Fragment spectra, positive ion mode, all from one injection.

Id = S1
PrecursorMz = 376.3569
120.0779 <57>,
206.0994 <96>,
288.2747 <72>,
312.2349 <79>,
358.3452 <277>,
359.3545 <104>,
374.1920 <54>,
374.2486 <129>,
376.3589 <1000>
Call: Tentative composition C25H46NO+. Elutes at 11.6 min.

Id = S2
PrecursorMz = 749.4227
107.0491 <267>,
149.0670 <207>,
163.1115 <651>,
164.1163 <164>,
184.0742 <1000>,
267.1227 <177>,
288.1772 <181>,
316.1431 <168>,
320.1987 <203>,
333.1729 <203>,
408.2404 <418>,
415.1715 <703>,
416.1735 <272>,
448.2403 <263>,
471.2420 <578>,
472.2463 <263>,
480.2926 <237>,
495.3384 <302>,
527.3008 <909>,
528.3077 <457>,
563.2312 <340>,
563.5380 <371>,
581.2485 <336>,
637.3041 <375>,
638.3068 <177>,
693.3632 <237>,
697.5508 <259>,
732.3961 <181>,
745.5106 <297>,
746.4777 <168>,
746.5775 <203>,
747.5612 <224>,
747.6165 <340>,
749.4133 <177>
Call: Mass differences fit NH3 to 732.3961, C4H8 to 693.3632. Elutes at 10.8 min.

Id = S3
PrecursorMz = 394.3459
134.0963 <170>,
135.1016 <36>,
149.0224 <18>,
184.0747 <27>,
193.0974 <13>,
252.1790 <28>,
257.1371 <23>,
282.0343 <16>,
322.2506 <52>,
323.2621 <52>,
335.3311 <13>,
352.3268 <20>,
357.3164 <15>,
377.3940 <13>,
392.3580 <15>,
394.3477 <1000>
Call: Tentatively DODPA, CC(C)(C)CC(C)(C)c1ccc(Nc2ccc(C(C)(C)CC(C)(C)C)cc2)cc1 (C28H43N, [M+H]+). A better scan would help confirm this. Confidence 0.53. Elutes at 11.2 min.
Possible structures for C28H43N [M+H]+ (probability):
- DODPA, CC(C)(C)CC(C)(C)c1ccc(Nc2ccc(C(C)(C)CC(C)(C)C)cc2)cc1: 0.53
- CCCCCC(C)(C)c1ccc(Nc2ccc(C(C)(C)CCCCC)cc2)cc1: 0.04
- CCC(C)(C)C(C)(C)c1ccc(Nc2ccc(C(C)(C)C(C)(C)CC)cc2)cc1: 0.03
- none of these: 0.40
Fragment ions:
- m/z 394.3477 precursor
- m/z 134.0963 C9H12N+

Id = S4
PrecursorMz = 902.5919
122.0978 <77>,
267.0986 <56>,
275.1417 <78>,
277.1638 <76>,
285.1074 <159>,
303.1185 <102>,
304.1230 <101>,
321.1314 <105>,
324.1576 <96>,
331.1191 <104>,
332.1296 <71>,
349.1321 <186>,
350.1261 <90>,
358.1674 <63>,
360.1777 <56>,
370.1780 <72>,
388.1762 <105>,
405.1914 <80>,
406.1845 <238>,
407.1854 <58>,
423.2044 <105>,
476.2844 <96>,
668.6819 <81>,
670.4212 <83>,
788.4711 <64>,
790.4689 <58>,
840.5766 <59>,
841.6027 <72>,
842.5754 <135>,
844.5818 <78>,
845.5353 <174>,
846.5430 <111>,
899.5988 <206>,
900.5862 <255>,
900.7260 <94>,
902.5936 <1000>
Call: Mass differences fit C2H4O2 to 842.5754. Small ions: 122.0978 C8H12N+. Elutes at 11.2 min.

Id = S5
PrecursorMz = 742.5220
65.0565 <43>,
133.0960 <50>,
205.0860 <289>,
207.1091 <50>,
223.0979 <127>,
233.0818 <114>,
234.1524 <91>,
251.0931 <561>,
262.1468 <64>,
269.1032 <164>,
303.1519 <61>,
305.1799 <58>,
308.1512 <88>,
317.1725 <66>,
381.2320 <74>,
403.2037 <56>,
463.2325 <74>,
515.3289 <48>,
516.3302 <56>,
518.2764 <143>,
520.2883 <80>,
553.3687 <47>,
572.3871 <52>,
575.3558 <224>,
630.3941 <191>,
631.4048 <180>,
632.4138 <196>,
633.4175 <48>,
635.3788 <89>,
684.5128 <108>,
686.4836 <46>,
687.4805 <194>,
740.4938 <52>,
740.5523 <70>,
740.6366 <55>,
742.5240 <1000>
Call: Formula candidates: C37H77NO11P+ 0.11. Elutes at 11.6 min.

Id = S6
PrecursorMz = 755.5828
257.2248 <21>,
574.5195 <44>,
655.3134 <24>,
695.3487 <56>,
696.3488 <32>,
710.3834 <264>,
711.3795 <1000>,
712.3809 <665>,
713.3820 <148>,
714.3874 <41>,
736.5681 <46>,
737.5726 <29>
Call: Tentative composition C43H80NO9+. The selected precursor is its M+1 isotope peak. Elutes at 11.4 min.

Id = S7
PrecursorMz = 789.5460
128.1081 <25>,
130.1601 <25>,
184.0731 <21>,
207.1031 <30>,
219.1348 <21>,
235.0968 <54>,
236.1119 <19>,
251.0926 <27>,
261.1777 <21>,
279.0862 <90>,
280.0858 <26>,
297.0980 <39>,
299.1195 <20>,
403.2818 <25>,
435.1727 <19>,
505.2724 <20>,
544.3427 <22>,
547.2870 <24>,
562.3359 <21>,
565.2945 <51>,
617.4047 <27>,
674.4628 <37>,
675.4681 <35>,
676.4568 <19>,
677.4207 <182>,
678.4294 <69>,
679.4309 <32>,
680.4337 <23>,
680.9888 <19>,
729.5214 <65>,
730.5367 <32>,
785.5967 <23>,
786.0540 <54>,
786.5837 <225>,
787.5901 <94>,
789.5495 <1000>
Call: Small ions: 130.1601 C8H20N+, 128.1081 C7H14NO+. Elutes at 12.2 min.

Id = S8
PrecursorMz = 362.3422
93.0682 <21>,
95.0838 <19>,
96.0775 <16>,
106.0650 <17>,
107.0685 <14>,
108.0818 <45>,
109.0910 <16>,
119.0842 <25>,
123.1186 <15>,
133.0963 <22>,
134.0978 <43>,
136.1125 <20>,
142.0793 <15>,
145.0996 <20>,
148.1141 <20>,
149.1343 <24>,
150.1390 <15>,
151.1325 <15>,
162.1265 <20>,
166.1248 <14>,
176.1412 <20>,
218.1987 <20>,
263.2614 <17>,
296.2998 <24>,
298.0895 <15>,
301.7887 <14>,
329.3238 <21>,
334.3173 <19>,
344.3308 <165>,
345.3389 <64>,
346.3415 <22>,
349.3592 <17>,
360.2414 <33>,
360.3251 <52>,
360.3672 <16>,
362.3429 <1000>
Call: The ion is C24H44NO+. Elutes at 11.3 min.

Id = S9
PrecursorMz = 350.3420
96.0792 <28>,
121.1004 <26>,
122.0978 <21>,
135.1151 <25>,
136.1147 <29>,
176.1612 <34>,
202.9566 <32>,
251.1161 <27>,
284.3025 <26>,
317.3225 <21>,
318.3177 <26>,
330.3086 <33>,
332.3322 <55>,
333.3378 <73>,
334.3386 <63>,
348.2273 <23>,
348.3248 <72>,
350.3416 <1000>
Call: Tentative composition C23H44NO+. Elutes at 11.7 min.

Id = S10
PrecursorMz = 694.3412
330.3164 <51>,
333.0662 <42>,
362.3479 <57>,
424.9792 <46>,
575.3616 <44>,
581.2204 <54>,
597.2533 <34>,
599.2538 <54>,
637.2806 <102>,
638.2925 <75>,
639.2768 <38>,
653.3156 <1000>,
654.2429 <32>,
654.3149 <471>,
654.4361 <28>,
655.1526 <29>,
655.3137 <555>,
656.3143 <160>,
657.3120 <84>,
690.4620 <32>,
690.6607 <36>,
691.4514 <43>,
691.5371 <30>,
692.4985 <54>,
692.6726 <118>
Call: Formula candidates: C28H57NO16P+ 0.11. Elutes at 13.0 min.

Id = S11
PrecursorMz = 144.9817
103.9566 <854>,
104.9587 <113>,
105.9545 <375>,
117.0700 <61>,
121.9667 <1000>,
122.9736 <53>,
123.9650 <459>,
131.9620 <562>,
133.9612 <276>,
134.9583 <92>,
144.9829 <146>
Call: Reads as inorganic or metal-containing ion. Confidence 0.80. Elutes at 12.2 min.

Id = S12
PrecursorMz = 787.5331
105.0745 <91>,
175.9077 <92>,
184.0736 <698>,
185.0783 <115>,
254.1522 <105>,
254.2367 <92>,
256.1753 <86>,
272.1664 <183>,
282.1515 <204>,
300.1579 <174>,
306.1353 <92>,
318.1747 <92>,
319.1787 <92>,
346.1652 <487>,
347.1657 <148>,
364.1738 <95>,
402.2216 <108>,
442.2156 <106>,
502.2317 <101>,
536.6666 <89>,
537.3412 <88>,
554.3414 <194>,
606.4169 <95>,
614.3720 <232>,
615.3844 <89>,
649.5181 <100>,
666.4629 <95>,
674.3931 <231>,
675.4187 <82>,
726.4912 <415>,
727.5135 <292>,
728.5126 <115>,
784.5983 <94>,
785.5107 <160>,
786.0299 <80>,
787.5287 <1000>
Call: Mass differences fit C2H4O2 to 727.5135. Elutes at 10.9 min.

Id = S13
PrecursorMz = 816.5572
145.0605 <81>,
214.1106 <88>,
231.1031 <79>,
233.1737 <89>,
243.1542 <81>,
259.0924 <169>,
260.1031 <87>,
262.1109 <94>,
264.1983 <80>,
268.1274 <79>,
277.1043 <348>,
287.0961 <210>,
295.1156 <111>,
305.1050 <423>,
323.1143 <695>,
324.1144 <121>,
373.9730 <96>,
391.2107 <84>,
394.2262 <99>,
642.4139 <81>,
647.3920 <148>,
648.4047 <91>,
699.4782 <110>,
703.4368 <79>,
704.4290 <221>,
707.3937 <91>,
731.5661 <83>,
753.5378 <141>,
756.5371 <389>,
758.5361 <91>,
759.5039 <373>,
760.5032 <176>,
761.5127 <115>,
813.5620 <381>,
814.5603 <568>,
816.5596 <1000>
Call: Mass differences fit C2H4O2 to 756.5371. Small ions: 145.0605 C5H9N2O3+. Elutes at 11.3 min.

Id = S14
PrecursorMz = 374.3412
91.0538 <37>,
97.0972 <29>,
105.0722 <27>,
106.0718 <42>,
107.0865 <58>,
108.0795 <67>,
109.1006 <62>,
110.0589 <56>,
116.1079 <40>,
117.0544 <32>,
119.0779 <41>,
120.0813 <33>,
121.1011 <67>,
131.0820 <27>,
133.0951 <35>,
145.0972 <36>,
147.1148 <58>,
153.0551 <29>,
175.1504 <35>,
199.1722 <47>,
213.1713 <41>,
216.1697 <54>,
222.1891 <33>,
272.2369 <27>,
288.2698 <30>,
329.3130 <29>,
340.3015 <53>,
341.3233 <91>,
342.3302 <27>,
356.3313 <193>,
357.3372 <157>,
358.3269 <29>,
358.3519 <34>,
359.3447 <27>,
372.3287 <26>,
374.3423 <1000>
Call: The ion is C25H44NO+. Elutes at 11.2 min.

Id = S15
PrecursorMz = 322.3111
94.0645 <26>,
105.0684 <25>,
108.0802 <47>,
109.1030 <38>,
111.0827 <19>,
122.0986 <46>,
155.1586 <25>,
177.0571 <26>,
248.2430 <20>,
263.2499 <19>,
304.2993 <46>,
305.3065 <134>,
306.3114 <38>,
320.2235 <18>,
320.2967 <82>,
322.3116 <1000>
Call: Tentative composition C21H40NO+. Elutes at 11.0 min.

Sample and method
Source: Tunicata
Instrument: Bruker Maxis qTOF
Preparation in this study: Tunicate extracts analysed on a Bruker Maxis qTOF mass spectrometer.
Run details: setting: South Africa marine collection; method: Bruker Maxis qTOF; material: tunicate extract
Data set: South African Tunicate Collection
